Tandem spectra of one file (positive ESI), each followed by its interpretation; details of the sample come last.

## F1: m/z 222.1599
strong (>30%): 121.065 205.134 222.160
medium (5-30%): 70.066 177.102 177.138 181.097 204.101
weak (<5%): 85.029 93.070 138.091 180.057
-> Ion formula probably C12H20N3O+. (p = 0.68). Observed at 1.2 min.
Fragment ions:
  222.160 precursor
  205.134 C12H17N2O+ (loss of NH3)
  177.138 C11H17N2+ (loss of CH3NO)
  177.102 C10H13N2O+ (loss of C2H7N)
  121.065 C8H9O+
  70.066 C4H8N+

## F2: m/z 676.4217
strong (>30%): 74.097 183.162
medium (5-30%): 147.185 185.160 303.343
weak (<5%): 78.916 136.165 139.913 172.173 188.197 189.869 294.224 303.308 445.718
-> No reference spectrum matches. Ranked ion formulas (unconfirmed): C41H58NO7+ (score 0.12, explains 38%). Low-mass fragments fit 74.097 C4H12N+. Observed at 2.0 min.

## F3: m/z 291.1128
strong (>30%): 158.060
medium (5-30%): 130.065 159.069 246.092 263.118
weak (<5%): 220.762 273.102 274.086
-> Ion formula probably C18H15N2O2+. (p = 0.56). Observed at 2.7 min.
Fragment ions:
  263.118 C17H15N2O+ (loss of CO)
  246.092 C17H12NO+ (loss of CH3NO)
  158.060 C10H8NO+
  130.065 C9H8N+

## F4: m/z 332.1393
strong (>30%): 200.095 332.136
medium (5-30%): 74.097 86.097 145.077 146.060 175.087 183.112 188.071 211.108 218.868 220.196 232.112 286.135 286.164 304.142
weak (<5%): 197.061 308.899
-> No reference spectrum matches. Ranked ion formulas (unconfirmed): C20H18N3O2+ (score 0.90, explains 56%). If right, neutral C20H17N3O2, [M+H]+. If C20H18N3O2+: main product ions: 286.135 C19H16N3+, 232.112 C17H14N+, 188.071 C11H10NO2+, 175.087 C10H11N2O+, 146.060 C9H8NO+, 145.077 C9H9N2+. Losses from the precursor: CH2O2 to 286.135. Observed at 3.1 min.

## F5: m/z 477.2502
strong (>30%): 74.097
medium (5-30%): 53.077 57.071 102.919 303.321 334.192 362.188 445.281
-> Ion formula probably C27H33N4O4+. (p = 0.66). Observed at 3.2 min.
Fragment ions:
  362.188 C22H24N3O2+
  334.192 C21H24N3O+
  74.097 C4H12N+
  57.071 C4H9+

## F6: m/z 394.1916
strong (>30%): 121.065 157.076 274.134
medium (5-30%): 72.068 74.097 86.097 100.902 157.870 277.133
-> Ion formula probably C26H24N3O+. (p = 0.73). Observed at 3.4 min.
Fragment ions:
  274.134 C18H16N3+
  157.076 C10H9N2+
  121.065 C8H9O+
  86.097 C5H12N+
  74.097 C4H12N+

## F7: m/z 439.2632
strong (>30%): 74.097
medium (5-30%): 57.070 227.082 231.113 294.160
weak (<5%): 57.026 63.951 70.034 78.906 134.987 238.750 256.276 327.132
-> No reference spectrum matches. No confident formula. Low-mass fragments fit 74.097 C4H12N+, 57.070 C4H9+. Observed at 3.9 min.

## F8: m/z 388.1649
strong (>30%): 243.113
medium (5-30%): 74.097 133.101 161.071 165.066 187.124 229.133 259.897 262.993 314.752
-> Ion formula probably C23H22N3O3+. (p = 0.52). Observed at 3.9 min.
Fragment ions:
  243.113 C14H15N2O2+
  187.124 C12H15N2+
  165.066 C8H9N2O2+
  161.071 C9H9N2O+
  133.101 C10H13+
  74.097 C4H12N+

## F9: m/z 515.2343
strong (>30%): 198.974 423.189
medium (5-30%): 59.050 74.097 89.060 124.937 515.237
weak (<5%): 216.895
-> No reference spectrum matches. No confident formula. Low-mass fragments fit 89.060 C4H9O2+, 74.097 C4H12N+. Observed at 4.8 min.

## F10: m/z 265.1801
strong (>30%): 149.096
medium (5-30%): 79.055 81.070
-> C16H25O3+; most likely C16H24O3 as [M+H]+. No structure assigned. (p = 0.74). Observed at 4.9 min.
Fragment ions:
  149.096 C10H13O+
  81.070 C6H9+
  79.055 C6H7+

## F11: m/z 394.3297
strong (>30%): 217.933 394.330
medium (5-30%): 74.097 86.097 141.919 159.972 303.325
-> Composition C22H45NNaO3+; not identified further. This ion alone may not settle the call. Observed at 5.1 min.

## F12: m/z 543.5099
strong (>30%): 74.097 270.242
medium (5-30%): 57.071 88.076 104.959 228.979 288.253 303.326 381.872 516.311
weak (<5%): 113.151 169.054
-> C32H67N2O4+; most likely C32H63NO4 as [M+NH4]+. No structure assigned. Observed at 6.1 min.

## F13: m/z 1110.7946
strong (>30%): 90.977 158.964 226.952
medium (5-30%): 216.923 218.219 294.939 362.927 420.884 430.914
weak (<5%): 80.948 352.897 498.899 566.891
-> Probably not a sample metabolite as such: salt cluster ion, C16H12O28F6Na15+. (p = 0.89). Observed at 7.6 min.

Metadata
Organism or sample type: Bacillus subtilis
Run details: treatment: asulam
Dataset: ChemProp2-Xenobiotic Metabolism
Repository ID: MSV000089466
